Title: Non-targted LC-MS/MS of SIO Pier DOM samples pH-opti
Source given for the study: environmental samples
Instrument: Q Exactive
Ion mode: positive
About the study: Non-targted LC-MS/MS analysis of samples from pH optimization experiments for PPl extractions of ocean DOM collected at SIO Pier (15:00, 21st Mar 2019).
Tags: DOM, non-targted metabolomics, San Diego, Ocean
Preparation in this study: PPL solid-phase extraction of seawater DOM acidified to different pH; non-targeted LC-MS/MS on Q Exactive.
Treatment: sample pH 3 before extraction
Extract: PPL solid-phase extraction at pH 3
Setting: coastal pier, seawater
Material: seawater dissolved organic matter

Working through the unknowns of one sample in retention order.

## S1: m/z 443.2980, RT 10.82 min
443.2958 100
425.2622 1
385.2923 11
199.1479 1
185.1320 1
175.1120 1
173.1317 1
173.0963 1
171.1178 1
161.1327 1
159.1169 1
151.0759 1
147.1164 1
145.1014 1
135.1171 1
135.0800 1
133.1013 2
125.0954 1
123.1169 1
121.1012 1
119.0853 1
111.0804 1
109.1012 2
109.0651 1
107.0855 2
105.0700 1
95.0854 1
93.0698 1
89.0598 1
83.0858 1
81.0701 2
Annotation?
By mass alone: 161.1327 C12H17+, 159.1169 C12H15+, 147.1164 C11H15+, 145.1014 C11H13+, 135.0800 C9H11O+, 133.1013 C10H13+, 123.1169 C9H15+, 121.1012 C9H13+, 119.0853 C9H11+, 111.0804 C7H11O+, 109.1012 C8H13+, 109.0651 C7H9O+, 107.0855 C8H11+, 105.0700 C8H9+, 95.0854 C7H11+, 93.0698 C7H9+, 89.0598 C4H9O2+, 83.0858 C6H11+, 81.0701 C6H9+. Ranked ion formulas (unconfirmed): C22H44NaO7+ 0.15. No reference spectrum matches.

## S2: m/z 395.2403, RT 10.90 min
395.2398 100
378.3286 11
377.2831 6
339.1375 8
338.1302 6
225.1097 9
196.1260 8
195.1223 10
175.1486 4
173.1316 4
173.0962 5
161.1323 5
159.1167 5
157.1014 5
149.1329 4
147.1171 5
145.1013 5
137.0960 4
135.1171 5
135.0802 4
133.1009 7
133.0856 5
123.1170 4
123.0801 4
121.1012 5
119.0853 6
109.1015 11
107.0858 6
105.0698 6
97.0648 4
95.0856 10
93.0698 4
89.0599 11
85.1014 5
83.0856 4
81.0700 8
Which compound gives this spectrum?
By mass alone: 161.1323 C12H17+, 159.1167 C12H15+, 157.1014 C12H13+, 147.1171 C11H15+, 145.1013 C11H13+, 137.0960 C9H13O+, 135.1171 C10H15+, 135.0802 C9H11O+, 133.1009 C10H13+, 133.0856 C6H13O3+, 123.1170 C9H15+, 123.0801 C8H11O+, 121.1012 C9H13+, 119.0853 C9H11+, 109.1015 C8H13+, 107.0858 C8H11+, 105.0698 C8H9+, 97.0648 C6H9O+, 95.0856 C7H11+, 93.0698 C7H9+, 89.0599 C4H9O2+, 85.1014 C6H13+, 83.0856 C6H11+, 81.0700 C6H9+. Often a marker: 133.0856 (polyethylene glycol unit), 89.0599 (polyethylene glycol unit); isomers are possible. No confident formula. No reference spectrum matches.

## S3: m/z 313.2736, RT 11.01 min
263.2367 68 C18H31O+ (CH6O2 lost)
245.2262 100 C18H29+ (CH8O3 lost)
189.1633 15
179.1790 16 C13H23+ (C6H14O3 lost)
175.1480 26
165.1636 13 C12H21+ (C7H16O3 lost)
165.1270 13 C11H17O+ (C8H20O2 lost)
163.1482 26 C12H19+ (C7H18O3 lost)
161.1324 37 C12H17+ (C7H20O3 lost)
153.1274 9 C10H17O+ (C9H20O2 lost)
151.1480 13 C11H19+ (C8H18O3 lost)
151.1113 15 C10H15O+ (C9H22O2 lost)
149.1326 33 C11H17+ (C8H20O3 lost)
147.1167 40 C11H15+ (C8H22O3 lost)
137.1326 17 C10H17+ (C9H20O3 lost)
137.0959 16 C9H13O+ (C10H24O2 lost)
135.1166 28 C10H15+ (C9H22O3 lost)
133.1011 43 C10H13+ (C9H24O3 lost)
125.1324 10 C9H17+ (C10H20O3 lost)
123.1167 44 C9H15+ (C10H22O3 lost)
121.1010 36 C9H13+ (C10H24O3 lost)
119.0854 29 C9H11+ (C10H26O3 lost)
111.1167 28 C8H15+
111.0802 9 C7H11O+
109.1011 63 C8H13+
107.0855 24 C8H11+
105.0698 20 C8H9+
97.1011 66 C7H13+
97.0648 13 C6H9O+
95.0855 82 C7H11+
93.0698 23 C7H9+
91.0543 15 C7H7+
85.1011 11 C6H13+
83.0856 67 C6H11+
81.0700 76 C6H9+
79.0543 10 C6H7+
What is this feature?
Probably FA 18:1;O methyl ester, C19H36O3, as [M+H]+.

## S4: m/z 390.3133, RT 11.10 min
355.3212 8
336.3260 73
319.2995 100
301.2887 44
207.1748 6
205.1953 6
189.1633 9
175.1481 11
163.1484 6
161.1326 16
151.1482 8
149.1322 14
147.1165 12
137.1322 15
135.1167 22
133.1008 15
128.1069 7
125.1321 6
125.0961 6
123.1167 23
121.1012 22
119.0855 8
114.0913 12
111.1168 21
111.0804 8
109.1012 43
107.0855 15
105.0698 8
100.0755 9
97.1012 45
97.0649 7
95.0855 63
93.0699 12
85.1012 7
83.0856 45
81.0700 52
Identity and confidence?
By mass alone: 163.1484 C12H19+, 161.1326 C12H17+, 151.1482 C11H19+, 149.1322 C11H17+, 147.1165 C11H15+, 137.1322 C10H17+, 135.1167 C10H15+, 133.1008 C10H13+, 128.1069 C7H14NO+, 125.1321 C9H17+, 125.0961 C8H13O+, 123.1167 C9H15+, 121.1012 C9H13+, 119.0855 C9H11+, 114.0913 C6H12NO+, 111.1168 C8H15+, 111.0804 C7H11O+, 109.1012 C8H13+, 107.0855 C8H11+, 105.0698 C8H9+, 100.0755 C5H10NO+, 97.1012 C7H13+, 97.0649 C6H9O+, 95.0855 C7H11+, 93.0699 C7H9+, 85.1012 C6H13+, 83.0856 C6H11+, 81.0700 C6H9+. No confident formula. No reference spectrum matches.

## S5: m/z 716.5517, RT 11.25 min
699.5261 7 C36H75O12+ (NH3 lost)
285.2796 4
177.1121 16 C8H17O4+
133.0859 54 C6H13O3+
130.0861 6
117.0910 8 C6H13O2+
97.1012 4 C7H13+
89.0597 100 C4H9O2+
87.0440 11 C4H7O2+
85.1013 18 C6H13+
83.0856 4 C6H11+
What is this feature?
[M+NH4]+ of C36H74O12; a weak lead is CCCCCCCCCCCCCCOCCOCCOCCOCCOCCOCCOCCOCCOCCOCCOCCO or something close to it. Class: Organooxygen compounds.
Candidates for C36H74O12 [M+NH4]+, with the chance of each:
CCCCCCCCCCCCCCOCCOCCOCCOCCOCCOCCOCCOCCOCCOCCOCCO (69%)
not listed (31%)

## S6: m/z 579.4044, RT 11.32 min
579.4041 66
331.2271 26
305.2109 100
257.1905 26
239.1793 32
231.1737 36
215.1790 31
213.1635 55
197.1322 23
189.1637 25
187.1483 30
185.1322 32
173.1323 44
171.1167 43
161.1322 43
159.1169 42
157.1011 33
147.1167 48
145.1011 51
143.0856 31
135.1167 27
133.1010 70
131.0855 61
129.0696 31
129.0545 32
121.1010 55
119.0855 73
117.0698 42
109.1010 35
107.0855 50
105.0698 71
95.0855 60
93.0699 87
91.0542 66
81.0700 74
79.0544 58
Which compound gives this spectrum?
Ranked ion formulas (unconfirmed): C37H55O5+ 0.87. Assuming C37H55O5+: main product ions: 331.2271 C21H31O3+, 305.2109 C19H29O3+, 257.1905 C18H25O+, 239.1793 C18H23+, 231.1737 C16H23O+, 215.1790 C16H23+, 213.1635 C16H21+, 197.1322 C15H17+, 189.1637 C14H21+, 187.1483 C14H19+, 185.1322 C14H17+, 173.1323 C13H17+, 171.1167 C13H15+, 161.1322 C12H17+, 159.1169 C12H15+, 157.1011 C12H13+, 147.1167 C11H15+, 145.1011 C11H13+, 143.0856 C11H11+, 135.1167 C10H15+, 133.1010 C10H13+, 131.0855 C10H11+, 129.0696 C10H9+, 129.0545 C6H9O3+, 121.1010 C9H13+, 119.0855 C9H11+, 117.0698 C9H9+, 109.1010 C8H13+, 107.0855 C8H11+, 105.0698 C8H9+, 95.0855 C7H11+, 93.0699 C7H9+, 91.0542 C7H7+, 81.0700 C6H9+, 79.0544 C6H7+. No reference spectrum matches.

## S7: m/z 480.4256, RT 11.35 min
480.4269 48 C26H58NO6+ (precursor)
435.3679 96 C24H51O6+ (C2H7N lost)
396.3478 5 C24H46NO3+ (C2H12O3 lost)
333.3177 5
329.3050 5
285.2784 6
239.1490 38 C10H23O6+
195.1223 5 C8H19O5+
177.1119 20
151.0975 7
144.8756 4
133.0858 78
130.0867 13
90.0633 7
89.0597 100
87.0445 6 C4H7O2+
85.1015 18 C6H13+
83.0859 7 C6H11+
Identity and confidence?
[M+NH4]+ of C26H54O6; a weak lead is 2-[2-[2-[2-(2-hexadecoxyethoxy)ethoxy]ethoxy]ethoxy]ethanol, CCCCCCCCCCCCCCCCOCCOCCOCCOCCOCCO or something close to it.
Candidates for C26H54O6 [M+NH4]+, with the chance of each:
2-[2-[2-[2-(2-hexadecoxyethoxy)ethoxy]ethoxy]ethoxy]ethanol, CCCCCCCCCCCCCCCCOCCOCCOCCOCCOCCO (55%)
not listed (45%)

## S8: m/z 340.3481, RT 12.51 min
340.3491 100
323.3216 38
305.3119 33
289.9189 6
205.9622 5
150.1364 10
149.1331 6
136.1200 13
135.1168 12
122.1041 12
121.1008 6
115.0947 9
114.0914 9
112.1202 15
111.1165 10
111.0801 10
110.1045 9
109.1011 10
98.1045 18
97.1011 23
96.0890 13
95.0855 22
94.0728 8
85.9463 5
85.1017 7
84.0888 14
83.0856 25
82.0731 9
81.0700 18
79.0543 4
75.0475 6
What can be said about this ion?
The ion is C22H44NO+. The selected precursor is its M+2 isotope peak.

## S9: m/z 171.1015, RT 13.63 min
153.0911 25 C9H13O2+ (H2O lost)
148.0185 47
135.1169 5
130.0079 27
125.0961 90 C8H13O+ (CH2O2 lost)
120.0237 17
111.0805 100 C7H11O+ (C2H4O2 lost)
111.0441 4 C6H7O2+ (C3H8O lost)
107.0855 36 C8H11+ (CH2O2 + H2O lost)
97.0648 6 C6H9O+ (C3H6O2 lost)
97.0076 28
93.0699 31 C7H9+ (C2H6O3 lost)
89.0710 10
88.9526 12
83.0857 38 C6H11+ (C3H4O3 lost)
78.9972 5
What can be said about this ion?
C9H15O3+; most likely C9H14O3 as [M+H]+. No structure assigned.

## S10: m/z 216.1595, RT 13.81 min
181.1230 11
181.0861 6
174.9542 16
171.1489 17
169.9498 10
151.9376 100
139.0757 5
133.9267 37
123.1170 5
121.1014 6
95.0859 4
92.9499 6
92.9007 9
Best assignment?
Best ion formula, uncertain: C11H22NO3+. Some main peaks are unassigned, so the spectrum may be mixed.

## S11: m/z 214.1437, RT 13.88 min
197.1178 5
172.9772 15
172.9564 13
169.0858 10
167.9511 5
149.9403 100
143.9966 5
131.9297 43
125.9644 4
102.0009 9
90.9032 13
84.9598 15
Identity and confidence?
C11H20NO3+; most likely C11H16O3 as [M+NH4]+. No structure assigned. Some main peaks are unassigned, so the spectrum may be mixed.

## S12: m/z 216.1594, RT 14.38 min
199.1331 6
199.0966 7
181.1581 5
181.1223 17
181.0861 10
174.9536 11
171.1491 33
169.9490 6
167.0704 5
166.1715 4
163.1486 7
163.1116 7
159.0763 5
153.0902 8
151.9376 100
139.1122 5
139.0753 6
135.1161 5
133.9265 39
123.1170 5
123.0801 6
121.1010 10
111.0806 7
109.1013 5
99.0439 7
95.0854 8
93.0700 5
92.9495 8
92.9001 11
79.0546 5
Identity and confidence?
Best ion formula, uncertain: C11H22NO3+. Some main peaks are unassigned, so the spectrum may be mixed.

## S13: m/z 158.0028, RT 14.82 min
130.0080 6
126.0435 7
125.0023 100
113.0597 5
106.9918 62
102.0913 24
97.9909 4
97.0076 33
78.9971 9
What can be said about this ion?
No confident formula. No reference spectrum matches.

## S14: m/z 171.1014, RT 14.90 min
153.0908 24 C9H13O2+ (H2O lost)
148.0183 38
135.1165 6
130.0078 23
125.0959 90 C8H13O+ (CH2O2 lost)
120.0234 15
111.0803 100 C7H11O+ (C2H4O2 lost)
111.0436 6 C6H7O2+ (C3H8O lost)
109.1012 5 C8H13+ (CH2O3 lost)
107.0854 34 C8H11+ (CH2O2 + H2O lost)
97.0649 6 C6H9O+ (C3H6O2 lost)
97.0075 21
95.0852 4 C7H11+ (C2H4O3 lost)
93.0698 32 C7H9+ (C2H6O3 lost)
89.0710 18
88.9525 16
83.0856 35 C6H11+ (C3H4O3 lost)
What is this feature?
C9H15O3+; most likely C9H14O3 as [M+H]+. No structure assigned.
